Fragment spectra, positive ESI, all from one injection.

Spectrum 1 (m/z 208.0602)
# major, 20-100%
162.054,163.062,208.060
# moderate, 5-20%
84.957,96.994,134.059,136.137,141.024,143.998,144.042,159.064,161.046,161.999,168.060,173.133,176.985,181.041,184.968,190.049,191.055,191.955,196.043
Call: C10H10NO4+; most likely C10H9NO4 as [M+H]+. No structure assigned. A better scan would help confirm this. Confidence 0.85. RT = 91 s.
Annotated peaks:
  m/z 162.054 C9H8NO2+ (CH2O2 lost)
  m/z 190.049 C10H8NO3+ (H2O lost)
  m/z 208.060 C10H10NO4+ (precursor)

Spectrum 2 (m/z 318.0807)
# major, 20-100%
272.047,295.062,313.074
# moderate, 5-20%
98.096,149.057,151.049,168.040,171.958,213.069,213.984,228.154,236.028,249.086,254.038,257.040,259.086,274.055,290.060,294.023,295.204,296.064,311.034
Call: Best ion formula, uncertain: C16H14ClFN3O+. Much of the strong signal is not assigned to this ion. RT = 52 s

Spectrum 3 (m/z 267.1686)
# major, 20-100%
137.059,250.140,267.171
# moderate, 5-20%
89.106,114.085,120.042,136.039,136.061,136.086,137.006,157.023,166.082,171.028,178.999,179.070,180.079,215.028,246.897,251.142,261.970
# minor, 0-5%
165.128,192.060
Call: Composition C14H23N2O3+; not identified further. A better scan would help confirm this. RT = 65 s

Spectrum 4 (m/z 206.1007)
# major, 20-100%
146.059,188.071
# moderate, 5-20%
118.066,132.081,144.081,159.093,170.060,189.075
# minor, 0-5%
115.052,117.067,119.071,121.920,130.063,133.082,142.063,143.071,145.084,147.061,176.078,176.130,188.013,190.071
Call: Low-mass fragments fit 144.081 C10H10N+, 132.081 C9H10N+, 118.066 C8H8N+. RT = 56 s

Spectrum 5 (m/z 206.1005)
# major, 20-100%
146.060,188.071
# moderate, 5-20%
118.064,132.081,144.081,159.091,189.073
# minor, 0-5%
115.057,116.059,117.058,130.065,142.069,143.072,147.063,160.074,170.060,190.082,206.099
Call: Low-mass fragments fit 144.081 C10H10N+, 132.081 C9H10N+. RT = 57 s

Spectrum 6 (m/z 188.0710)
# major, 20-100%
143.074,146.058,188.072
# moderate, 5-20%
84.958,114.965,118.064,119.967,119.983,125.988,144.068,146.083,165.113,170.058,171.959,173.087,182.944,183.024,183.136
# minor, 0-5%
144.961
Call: Composition C11H10NO2+; not identified further. RT = 54 s

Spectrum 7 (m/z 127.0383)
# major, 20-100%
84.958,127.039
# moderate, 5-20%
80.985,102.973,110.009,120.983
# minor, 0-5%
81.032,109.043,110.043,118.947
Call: Best ion formula, uncertain: C6H7O3+. A better scan would help confirm this. RT = 41 s

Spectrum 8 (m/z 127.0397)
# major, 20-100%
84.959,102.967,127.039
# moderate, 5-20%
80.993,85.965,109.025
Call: Best ion formula, uncertain: C6H7O3+. A better scan would help confirm this. RT = 35 s

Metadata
Sample origin: Homo sapiens
Instrument: impact
Material: feces
Time: day 12
Method: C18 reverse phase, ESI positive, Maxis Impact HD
Extract: ethanol-water (9:1)
Clinical group: healthy
Title: Malawi Legume Study
